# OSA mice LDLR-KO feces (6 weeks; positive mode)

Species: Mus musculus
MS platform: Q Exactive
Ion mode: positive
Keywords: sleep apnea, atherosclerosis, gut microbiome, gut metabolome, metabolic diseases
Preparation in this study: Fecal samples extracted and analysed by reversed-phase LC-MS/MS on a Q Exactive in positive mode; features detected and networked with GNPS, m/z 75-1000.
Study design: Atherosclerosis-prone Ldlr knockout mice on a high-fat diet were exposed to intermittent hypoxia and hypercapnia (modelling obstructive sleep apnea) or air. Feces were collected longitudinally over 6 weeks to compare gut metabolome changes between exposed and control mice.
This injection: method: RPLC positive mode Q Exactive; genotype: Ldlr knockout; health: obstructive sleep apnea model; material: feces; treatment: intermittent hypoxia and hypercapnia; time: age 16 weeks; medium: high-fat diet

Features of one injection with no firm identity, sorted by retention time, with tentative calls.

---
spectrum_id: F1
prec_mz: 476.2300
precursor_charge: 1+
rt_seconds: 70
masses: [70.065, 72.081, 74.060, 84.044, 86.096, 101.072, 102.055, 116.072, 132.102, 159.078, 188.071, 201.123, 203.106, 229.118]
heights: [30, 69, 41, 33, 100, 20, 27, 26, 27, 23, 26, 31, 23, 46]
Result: Best ion formula, uncertain: C25H34NO8+. This spectrum alone may not be enough to confirm it.
Assigned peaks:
m/z 203.106 C13H15O2+
m/z 188.071 C11H10NO2+
m/z 132.102 C6H14NO2+
m/z 102.055 C4H8NO2+
m/z 86.096 C5H12N+
m/z 84.044 C4H6NO+
m/z 74.060 C3H8NO+
m/z 72.081 C4H10N+
m/z 70.065 C4H8N+

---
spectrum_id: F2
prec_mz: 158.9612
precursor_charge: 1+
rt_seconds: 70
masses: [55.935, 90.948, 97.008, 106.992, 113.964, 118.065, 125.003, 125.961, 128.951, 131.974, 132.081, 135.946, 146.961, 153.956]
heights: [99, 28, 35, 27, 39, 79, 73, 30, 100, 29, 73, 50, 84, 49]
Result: Likely iron adduct ion: FeC3H5NO3+.

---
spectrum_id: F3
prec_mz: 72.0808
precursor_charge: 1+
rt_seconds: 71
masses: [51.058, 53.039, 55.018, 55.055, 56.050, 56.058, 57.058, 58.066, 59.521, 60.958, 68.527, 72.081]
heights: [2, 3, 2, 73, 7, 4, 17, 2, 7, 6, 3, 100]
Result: Best ion formula, uncertain: C4H10N+.
Assigned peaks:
m/z 72.081 C4H10N+ (precursor)
m/z 56.050 C3H6N+ (CH4 lost)
m/z 55.055 C4H7+ (NH3 lost)
